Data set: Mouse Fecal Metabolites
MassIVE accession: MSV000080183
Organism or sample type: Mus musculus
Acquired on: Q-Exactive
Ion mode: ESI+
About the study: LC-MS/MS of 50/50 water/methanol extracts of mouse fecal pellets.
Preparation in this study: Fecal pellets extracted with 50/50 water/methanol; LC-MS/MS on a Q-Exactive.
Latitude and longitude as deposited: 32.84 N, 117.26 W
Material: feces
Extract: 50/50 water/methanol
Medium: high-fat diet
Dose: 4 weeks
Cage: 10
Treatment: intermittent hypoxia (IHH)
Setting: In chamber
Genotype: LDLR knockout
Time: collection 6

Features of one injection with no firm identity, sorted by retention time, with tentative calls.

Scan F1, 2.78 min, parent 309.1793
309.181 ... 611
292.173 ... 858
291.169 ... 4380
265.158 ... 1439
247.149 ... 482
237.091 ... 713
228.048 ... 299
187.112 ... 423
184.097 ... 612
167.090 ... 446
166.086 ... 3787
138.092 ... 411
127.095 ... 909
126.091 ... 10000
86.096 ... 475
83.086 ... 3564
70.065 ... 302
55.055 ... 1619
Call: Mass differences fit H2O to 291.169. Small ions: 83.086 C6H11+, 55.055 C4H7+. Ranked ion formulas (unconfirmed): C16H25N2O4+ (score 0.70, explains 72%). If right, neutral C16H24N2O4, [M+H]+. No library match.

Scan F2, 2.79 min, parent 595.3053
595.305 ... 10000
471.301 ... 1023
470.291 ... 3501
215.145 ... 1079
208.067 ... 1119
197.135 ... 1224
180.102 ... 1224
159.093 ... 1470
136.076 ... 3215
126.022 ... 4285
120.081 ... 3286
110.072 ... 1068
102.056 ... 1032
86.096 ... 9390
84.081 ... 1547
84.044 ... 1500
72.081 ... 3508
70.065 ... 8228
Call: Small ions: 86.096 C5H12N+, 72.081 C4H10N+, 70.065 C4H8N+. Formula: undetermined. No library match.

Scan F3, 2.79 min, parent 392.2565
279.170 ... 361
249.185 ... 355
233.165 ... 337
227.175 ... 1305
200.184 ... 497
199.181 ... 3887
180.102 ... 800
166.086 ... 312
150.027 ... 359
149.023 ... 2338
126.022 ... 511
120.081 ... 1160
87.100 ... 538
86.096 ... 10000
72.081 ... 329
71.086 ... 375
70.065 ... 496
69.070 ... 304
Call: Tentatively Leu-Leu-Phe, CC(C)CC(N)C(=O)NC(CC(C)C)C(=O)NC(Cc1ccccc1)C(=O)O or a related isomer (C21H33N3O4, [M+H]+). Likely class: Polypeptides. This scan alone may not settle the call.
Possible structures for C21H33N3O4 [M+H]+ (probability): Leu-Leu-Phe, CC(C)CC(N)C(=O)NC(CC(C)C)C(=O)NC(Cc1ccccc1)C(=O)O 19%; Ile-Leu-Phe, CCC(C)C(N)C(=O)NC(CC(C)C)C(=O)NC(Cc1ccccc1)C(=O)O 5%; Leu-Ile-Phe, CCC(C)C(NC(=O)C(N)CC(C)C)C(=O)NC(Cc1ccccc1)C(=O)O 4%; Ile-Ile-Phe, CCC(C)C(N)C(=O)NC(C(=O)NC(Cc1ccccc1)C(=O)O)C(C)CC 3%; something else 69%

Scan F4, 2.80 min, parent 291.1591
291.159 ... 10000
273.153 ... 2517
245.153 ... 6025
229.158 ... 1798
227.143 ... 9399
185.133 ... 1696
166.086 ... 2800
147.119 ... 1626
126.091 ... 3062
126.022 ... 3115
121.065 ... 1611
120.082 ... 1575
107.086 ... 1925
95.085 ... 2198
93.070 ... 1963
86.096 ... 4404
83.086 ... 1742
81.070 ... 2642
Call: Mass differences fit CH2O2 to 245.153, CH2O2 + H2O to 227.143. Small ions: 95.085 C7H11+, 86.096 C5H12N+, 81.070 C6H9+. Formula: undetermined. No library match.

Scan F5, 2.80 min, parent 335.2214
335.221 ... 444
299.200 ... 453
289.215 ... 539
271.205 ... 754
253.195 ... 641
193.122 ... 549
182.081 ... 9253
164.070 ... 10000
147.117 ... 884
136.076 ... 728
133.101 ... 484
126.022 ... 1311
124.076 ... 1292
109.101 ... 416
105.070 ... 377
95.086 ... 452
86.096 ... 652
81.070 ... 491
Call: The ion is C20H31O4+. This scan alone may not settle the call. Some main peaks are unassigned, so the spectrum may be mixed.

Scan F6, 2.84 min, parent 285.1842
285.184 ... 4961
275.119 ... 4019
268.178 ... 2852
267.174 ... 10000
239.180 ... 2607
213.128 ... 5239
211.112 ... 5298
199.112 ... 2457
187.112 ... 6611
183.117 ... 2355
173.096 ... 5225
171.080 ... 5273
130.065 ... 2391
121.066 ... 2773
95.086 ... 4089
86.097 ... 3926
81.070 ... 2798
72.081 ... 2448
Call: Mass differences fit H2O to 267.174, CH2O2 to 239.180. Small ions: 95.086 C7H11+, 86.097 C5H12N+, 81.070 C6H9+. Formula: undetermined. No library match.

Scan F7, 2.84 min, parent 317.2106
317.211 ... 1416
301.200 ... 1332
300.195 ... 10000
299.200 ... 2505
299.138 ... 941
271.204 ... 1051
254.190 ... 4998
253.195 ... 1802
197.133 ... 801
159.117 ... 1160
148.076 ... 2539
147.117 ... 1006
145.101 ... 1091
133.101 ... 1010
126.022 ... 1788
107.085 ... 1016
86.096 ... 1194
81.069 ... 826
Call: Mass differences fit H2O to 299.200, CH2O2 to 271.204, CH2O2 + H2O to 253.195. Small ions: 145.101 C11H13+, 107.085 C8H11+, 86.096 C5H12N+. Formula: undetermined. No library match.

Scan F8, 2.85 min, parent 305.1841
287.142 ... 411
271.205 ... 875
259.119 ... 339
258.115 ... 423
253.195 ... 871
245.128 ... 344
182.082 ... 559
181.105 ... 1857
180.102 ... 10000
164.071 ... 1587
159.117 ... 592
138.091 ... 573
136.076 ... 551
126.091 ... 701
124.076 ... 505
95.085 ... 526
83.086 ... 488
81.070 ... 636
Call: Best ion formula, uncertain: C17H25N2O3+. This scan alone may not settle the call.

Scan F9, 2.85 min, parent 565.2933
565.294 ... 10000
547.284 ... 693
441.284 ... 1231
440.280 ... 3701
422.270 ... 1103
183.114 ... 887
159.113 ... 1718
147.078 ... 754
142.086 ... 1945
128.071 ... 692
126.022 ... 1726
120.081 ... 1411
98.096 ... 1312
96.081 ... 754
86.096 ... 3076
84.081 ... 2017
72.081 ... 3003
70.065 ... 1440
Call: Mass differences fit H2O to 547.284. Best ion formula, uncertain: C26H41N6O8+. This ion alone may not settle the call.

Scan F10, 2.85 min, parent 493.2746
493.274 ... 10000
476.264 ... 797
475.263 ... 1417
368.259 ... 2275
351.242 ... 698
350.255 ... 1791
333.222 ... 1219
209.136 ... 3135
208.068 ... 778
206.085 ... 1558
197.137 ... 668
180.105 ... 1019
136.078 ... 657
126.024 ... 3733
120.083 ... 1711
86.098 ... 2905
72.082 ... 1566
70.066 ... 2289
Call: Mass differences fit H2O to 475.263. Small ions: 86.098 C5H12N+, 72.082 C4H10N+, 70.066 C4H8N+. Ranked ion formulas (unconfirmed): C26H41N2O5S+ (score 0.11, explains 96%). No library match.

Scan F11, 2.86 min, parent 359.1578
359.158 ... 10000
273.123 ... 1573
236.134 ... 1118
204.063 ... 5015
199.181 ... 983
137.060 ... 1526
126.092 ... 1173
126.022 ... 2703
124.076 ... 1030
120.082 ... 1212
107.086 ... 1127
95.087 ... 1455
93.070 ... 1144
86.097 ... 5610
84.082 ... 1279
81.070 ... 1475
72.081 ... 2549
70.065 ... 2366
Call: Best ion formula, uncertain: C17H24N2NaO5+. This scan alone may not settle the call.

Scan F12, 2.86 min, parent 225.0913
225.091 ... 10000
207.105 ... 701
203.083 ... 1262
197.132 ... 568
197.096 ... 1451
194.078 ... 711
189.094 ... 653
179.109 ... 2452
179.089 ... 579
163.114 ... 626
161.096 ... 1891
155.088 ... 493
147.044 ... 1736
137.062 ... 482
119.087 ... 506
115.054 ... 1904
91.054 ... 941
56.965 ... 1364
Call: Mass differences fit CO to 197.096, C6H6 to 147.044. Small ions: 115.054 C9H7+, 91.054 C7H7+. Formula: undetermined. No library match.

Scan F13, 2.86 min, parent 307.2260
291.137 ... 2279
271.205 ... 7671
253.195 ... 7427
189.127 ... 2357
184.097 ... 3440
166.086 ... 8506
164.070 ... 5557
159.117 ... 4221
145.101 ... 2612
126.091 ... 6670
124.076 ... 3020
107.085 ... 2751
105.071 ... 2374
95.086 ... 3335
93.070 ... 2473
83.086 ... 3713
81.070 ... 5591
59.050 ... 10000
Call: Mass differences fit 2 H2O to 271.205, 3 H2O to 253.195. Small ions: 159.117 C12H15+, 81.070 C6H9+, 59.050 C3H7O+. Formula: undetermined. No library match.

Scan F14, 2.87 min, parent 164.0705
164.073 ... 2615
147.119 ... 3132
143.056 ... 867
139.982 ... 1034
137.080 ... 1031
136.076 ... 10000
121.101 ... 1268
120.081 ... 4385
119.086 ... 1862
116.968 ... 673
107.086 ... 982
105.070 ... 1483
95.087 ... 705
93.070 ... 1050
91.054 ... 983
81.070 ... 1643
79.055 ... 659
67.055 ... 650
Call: Mass differences fit CO to 136.076, CO2 to 120.081. Best ion formula, uncertain: C9H10NO2+.

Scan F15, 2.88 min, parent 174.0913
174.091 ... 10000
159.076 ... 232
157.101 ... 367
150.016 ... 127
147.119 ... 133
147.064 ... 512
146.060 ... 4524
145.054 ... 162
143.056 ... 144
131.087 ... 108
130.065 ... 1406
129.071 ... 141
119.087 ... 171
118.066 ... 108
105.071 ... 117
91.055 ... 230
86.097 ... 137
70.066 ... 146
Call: Mass differences fit C2H4 to 146.060. Likely formula C11H11NO ([M+H]+, ion C11H12NO+).

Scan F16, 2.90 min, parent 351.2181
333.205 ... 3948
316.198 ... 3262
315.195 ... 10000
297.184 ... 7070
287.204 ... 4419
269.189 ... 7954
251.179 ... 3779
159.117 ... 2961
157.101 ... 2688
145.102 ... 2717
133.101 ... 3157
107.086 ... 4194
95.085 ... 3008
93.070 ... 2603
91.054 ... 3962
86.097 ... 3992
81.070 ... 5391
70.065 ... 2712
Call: Mass differences fit CH2O2 + H2O to 287.204. Small ions: 107.086 C8H11+, 86.097 C5H12N+, 81.070 C6H9+. Formula: undetermined. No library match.

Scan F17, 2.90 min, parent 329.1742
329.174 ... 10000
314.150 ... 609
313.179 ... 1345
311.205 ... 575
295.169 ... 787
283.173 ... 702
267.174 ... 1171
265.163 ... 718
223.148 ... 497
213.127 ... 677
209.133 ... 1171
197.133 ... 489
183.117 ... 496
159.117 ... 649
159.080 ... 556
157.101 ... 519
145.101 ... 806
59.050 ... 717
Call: Mass differences fit C5H8O4 to 197.133, C6H10O4 to 183.117. Small ions: 157.101 C12H13+, 145.101 C11H13+, 59.050 C3H7O+. Formula: undetermined. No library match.

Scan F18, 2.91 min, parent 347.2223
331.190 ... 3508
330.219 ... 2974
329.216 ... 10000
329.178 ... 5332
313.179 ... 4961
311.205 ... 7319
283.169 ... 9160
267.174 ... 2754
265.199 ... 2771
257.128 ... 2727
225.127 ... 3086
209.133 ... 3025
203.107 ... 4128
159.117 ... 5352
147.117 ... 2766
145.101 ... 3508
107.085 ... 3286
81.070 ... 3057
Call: Likely formula C21H30O4 ([M+H]+, ion C21H31O4+).

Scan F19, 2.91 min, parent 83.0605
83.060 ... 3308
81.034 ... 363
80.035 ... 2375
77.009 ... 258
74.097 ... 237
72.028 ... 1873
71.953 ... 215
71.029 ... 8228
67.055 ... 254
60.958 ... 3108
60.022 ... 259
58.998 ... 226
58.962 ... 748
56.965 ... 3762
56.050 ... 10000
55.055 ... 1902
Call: Mass differences fit HCN to 56.050. The ion is C4H7N2+. This scan alone may not settle the call. Some main peaks are unassigned, so the spectrum may be mixed.

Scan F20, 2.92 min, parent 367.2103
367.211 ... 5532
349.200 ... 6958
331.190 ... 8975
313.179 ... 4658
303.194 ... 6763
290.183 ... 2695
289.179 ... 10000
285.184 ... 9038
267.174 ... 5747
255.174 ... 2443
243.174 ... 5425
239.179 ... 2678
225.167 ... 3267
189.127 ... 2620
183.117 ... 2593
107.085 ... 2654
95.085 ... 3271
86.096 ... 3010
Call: Mass differences fit H2O to 349.200, 2 H2O to 331.190, 3 H2O to 313.179, CH2O2 + H2O to 303.194. Small ions: 107.085 C8H11+, 95.085 C7H11+, 86.096 C5H12N+. Formula: undetermined. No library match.

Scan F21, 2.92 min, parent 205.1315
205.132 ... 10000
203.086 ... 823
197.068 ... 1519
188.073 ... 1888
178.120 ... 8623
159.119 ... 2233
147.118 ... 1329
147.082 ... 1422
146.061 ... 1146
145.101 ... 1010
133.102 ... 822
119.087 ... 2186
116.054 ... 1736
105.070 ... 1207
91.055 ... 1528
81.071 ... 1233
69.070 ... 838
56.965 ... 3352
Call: Mass differences fit HCN to 178.120. Best ion formula, uncertain: C10H18N2NaO+. This scan alone may not settle the call.

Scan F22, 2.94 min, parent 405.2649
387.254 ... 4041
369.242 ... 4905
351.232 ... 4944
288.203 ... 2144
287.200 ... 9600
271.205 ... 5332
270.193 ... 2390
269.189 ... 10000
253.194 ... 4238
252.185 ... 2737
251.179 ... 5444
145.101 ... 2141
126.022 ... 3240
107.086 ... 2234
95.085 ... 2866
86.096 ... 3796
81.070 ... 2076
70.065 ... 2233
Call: Mass differences fit H2O to 387.254, 2 H2O to 369.242, 3 H2O to 351.232. Small ions: 107.086 C8H11+, 95.085 C7H11+, 86.096 C5H12N+. Formula: undetermined. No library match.

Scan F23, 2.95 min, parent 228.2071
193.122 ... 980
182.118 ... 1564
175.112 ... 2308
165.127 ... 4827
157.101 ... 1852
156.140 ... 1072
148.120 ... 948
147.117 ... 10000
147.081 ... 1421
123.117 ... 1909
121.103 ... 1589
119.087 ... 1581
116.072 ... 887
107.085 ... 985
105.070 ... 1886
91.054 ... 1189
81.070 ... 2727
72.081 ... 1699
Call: Best ion formula, uncertain: C12H26N3O+. The call may need more than this one scan.

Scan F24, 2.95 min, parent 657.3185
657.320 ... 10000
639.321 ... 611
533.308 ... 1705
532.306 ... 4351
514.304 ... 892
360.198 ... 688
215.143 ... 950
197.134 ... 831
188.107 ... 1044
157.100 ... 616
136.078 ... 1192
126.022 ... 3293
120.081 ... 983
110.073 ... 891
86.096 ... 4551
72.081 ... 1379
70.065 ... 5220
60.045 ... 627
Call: Small ions: 86.096 C5H12N+, 72.081 C4H10N+, 70.065 C4H8N+. Formula: undetermined. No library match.

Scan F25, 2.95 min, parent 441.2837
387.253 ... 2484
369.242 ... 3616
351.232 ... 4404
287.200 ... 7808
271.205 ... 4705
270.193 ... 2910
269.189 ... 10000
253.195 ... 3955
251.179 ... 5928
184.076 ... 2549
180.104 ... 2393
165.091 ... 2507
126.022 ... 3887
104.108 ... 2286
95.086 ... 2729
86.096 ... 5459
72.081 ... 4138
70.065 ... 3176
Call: Mass differences fit 3 H2O to 387.253. Small ions: 86.096 C5H12N+, 72.081 C4H10N+, 70.065 C4H8N+. Formula: undetermined. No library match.
